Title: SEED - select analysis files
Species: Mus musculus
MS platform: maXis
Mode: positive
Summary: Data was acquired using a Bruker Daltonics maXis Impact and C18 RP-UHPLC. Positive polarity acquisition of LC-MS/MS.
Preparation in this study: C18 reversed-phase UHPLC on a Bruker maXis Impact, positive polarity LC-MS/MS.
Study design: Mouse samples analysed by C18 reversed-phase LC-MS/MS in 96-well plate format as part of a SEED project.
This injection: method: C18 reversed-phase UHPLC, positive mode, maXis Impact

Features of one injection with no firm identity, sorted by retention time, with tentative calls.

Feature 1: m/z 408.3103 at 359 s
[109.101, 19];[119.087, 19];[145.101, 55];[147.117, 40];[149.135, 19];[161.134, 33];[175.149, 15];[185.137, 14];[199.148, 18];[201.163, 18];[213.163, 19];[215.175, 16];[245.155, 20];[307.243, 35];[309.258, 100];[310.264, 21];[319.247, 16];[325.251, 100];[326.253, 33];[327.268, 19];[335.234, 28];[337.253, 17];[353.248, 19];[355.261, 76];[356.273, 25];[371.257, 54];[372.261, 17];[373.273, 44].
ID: [M+NH4]+ of C24H38O4; probably 12-Ketolithocholic acid, CC(CCC(=O)O)C1CCC2C3CCC4CC(O)CCC4(C)C3CC(=O)C12C or a near isomer. Class: Steroids and steroid derivatives. (p = 0.86).
Ranked candidates for C24H38O4 [M+NH4]+: 12-Ketolithocholic acid, CC(CCC(=O)O)C1CCC2C3CCC4CC(O)CCC4(C)C3CC(=O)C12C: 39%; 7alpha-hydroxy-3-oxo-5beta-cholan-24-oate, CC(CCC(=O)O)C1CCC2C3C(O)CC4CC(=O)CCC4(C)C3CCC12C: 8%; 7beta-Hydroxy-12-oxo-5beta-cholan-24-oic Acid, CC(CCC(=O)O)C1CCC2C3C(O)CC4CCCCC4(C)C3CC(=O)C12C: 5%; CC(CCC(=O)O)C1CCC2C3CC(=O)C4CC(O)CCC4(C)C3CCC12C: 3%; something else: 45%
Assigned peaks: 109.101: C8H13+; 119.087: C9H11+; 145.101: C11H13+; 147.117: C11H15+; 161.134: C12H17+; 175.149: C13H19+; 199.148: C15H19+; 201.163: C15H21+; 213.163: C16H21+; 307.243: C23H31+; 309.258: C23H33+ (CH9NO4 lost); 325.251: C23H33O+ (CH9NO3 lost); 327.268: C23H35O+ (CH7NO3 lost); 337.253: C24H33O+ (H9NO3 lost); 355.261: C24H35O2+ (2 H2O + NH3 lost); 373.273: C24H37O3+ (H2O + NH3 lost)

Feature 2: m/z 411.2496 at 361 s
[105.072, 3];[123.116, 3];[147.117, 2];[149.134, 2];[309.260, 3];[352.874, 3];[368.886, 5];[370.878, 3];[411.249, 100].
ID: Ion formula C24H36NaO4+; adduct and structure open. A better scan would help confirm this. (p = 0.93).
Ranked candidates for C24H36O4 [M+Na]+: 3,12-Diketocholanic acid, CC(CCC(=O)O)C1CCC2C3CCC4CC(=O)CCC4(C)C3CC(=O)C12C: 22%; something else: 78%
Assigned peaks: 105.072: C8H9+; 123.116: C9H15+; 147.117: C11H15+; 149.134: C11H17+; 309.260: C23H33+; 411.249: C24H36NaO4+ (precursor)

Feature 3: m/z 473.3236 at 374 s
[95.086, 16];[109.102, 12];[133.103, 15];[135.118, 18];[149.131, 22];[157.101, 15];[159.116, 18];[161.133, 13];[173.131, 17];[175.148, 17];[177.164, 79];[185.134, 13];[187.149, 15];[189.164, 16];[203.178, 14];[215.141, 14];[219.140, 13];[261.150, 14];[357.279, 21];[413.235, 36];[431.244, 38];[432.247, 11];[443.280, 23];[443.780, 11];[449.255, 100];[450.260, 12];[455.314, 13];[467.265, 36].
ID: Tentative composition C29H45O5+. (p = 0.70).
Ranked candidates for C29H44O5 [M+H]+: CC(=O)C1CCC2(C)C(CC=C3C4CC(C)(C)CCC4(C(=O)O)CCC32C)C1(C)CCC(=O)O: 8%; Simplifusidic acid D, CC(=CCCC1=C2C(CC3(C)C2CC(O)C2C4(C)CCC(O)C(C)C4CCC23C)OC1=O)CO: 3%; something else: 89%
Assigned peaks: 95.086: C7H11+; 109.102: C8H13+; 133.103: C10H13+; 135.118: C10H15+; 149.131: C11H17+; 157.101: C12H13+; 159.116: C12H15+; 161.133: C12H17+; 175.148: C13H19+; 177.164: C13H21+; 185.134: C14H17+; 187.149: C14H19+; 189.164: C14H21+; 219.140: C14H19O2+; 261.150: C16H21O3+; 357.279: C24H37O2+; 443.280: C27H39O5+ (C2H6 lost); 455.314: C29H43O4+ (H2O lost)

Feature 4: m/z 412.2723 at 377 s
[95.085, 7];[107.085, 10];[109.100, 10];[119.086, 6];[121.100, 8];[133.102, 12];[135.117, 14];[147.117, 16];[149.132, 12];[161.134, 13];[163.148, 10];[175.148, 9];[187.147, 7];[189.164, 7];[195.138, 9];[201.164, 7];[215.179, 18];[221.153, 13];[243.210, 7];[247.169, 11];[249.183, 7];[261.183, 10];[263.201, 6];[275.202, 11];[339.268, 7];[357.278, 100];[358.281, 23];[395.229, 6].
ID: By mass alone: 147.117 C11H15+, 133.102 C10H13+, 119.086 C9H11+.

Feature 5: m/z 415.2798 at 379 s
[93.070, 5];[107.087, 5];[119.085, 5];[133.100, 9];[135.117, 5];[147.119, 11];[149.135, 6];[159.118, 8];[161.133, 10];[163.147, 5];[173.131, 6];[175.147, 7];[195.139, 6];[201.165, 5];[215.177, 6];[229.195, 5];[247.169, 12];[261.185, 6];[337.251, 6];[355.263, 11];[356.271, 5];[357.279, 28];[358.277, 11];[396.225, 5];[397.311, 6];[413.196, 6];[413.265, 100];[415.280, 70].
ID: Ion formula C24H40NaO4+; adduct and structure open.

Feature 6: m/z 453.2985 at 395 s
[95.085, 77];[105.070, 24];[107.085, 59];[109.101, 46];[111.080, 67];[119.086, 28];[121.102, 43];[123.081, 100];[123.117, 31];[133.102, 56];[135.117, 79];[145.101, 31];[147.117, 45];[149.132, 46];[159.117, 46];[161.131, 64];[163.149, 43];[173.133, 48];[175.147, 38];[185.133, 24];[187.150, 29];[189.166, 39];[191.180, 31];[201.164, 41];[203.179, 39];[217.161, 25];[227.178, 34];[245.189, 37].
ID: Tentative composition C29H41O4+. (p = 0.69).
Assigned peaks: 95.085: C7H11+; 105.070: C8H9+; 107.085: C8H11+; 109.101: C8H13+; 111.080: C7H11O+; 119.086: C9H11+; 121.102: C9H13+; 123.081: C8H11O+; 123.117: C9H15+; 133.102: C10H13+; 135.117: C10H15+; 145.101: C11H13+; 147.117: C11H15+; 149.132: C11H17+; 159.117: C12H15+; 161.131: C12H17+; 163.149: C12H19+; 173.133: C13H17+; 175.147: C13H19+; 185.133: C14H17+; 187.150: C14H19+; 189.166: C14H21+; 191.180: C14H23+; 201.164: C15H21+; 203.179: C15H23+; 217.161: C15H21O+; 245.189: C17H25O+

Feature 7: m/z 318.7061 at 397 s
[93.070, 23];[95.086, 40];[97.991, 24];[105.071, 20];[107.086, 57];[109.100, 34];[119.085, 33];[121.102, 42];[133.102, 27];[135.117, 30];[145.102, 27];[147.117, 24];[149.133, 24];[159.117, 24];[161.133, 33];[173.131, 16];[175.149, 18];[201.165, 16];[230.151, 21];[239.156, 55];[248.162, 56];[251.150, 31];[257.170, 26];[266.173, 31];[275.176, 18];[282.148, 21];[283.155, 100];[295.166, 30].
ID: By mass alone: 107.086 C8H11+, 105.071 C8H9+, 95.086 C7H11+.

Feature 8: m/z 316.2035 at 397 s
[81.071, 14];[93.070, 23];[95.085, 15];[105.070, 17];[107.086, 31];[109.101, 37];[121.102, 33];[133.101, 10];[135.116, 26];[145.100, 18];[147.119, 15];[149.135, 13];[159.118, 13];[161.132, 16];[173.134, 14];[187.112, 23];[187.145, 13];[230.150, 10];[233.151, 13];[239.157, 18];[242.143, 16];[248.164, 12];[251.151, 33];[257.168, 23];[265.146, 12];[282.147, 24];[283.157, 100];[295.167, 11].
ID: By mass alone: 159.118 C12H15+, 121.102 C9H13+, 107.086 C8H11+, 81.071 C6H9+.
